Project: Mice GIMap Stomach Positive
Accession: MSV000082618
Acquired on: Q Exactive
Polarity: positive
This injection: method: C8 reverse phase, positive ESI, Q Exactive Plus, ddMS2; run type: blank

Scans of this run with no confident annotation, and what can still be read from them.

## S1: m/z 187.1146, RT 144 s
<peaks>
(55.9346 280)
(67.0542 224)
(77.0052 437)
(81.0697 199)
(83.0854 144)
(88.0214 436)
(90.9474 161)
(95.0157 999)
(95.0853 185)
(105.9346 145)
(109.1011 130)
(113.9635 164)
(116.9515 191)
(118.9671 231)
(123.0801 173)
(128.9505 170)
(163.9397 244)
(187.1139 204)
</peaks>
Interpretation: Best ion formula, uncertain: C10H19OS+. The call may need more than this one scan. Some main peaks are unassigned, so the spectrum may be mixed.

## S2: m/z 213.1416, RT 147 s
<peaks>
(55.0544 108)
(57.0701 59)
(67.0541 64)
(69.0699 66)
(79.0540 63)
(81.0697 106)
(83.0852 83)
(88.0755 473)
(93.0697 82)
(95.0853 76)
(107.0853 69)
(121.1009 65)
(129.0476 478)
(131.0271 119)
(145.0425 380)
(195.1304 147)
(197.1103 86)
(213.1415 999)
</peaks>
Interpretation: Precursor loses H2O to 195.1304. Small ions: 121.1009 C9H13+, 107.0853 C8H11+, 95.0853 C7H11+, 93.0697 C7H9+, 83.0852 C6H11+, 81.0697 C6H9+, 79.0540 C6H7+, 69.0699 C5H9+, 67.0541 C5H7+, 57.0701 C4H9+, 55.0544 C4H7+.

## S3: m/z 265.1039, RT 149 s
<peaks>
(55.0543 151) "C4H7+"
(57.0699 147) "C4H9+"
(67.0542 270) "C5H7+"
(69.0697 143) "C5H9+"
(79.0541 67) "C6H7+"
(81.0694 219) "C6H9+"
(91.0539 66) "C7H7+"
(93.0695 209) "C7H9+"
(95.0853 240) "C7H11+"
(105.0697 74) "C8H9+"
(107.0856 74) "C8H11+"
(109.0642 52) "C7H9O+"
(109.1011 82) "C8H13+"
(121.1010 77) "C9H13+"
(135.1164 55) "C10H15+"
(163.1473 57)
(257.1586 149)
(265.1039 999) "precursor"
</peaks>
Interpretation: Best ion formula, uncertain: C12H18NaO5+. Another ion of the same compound would help confirm this.
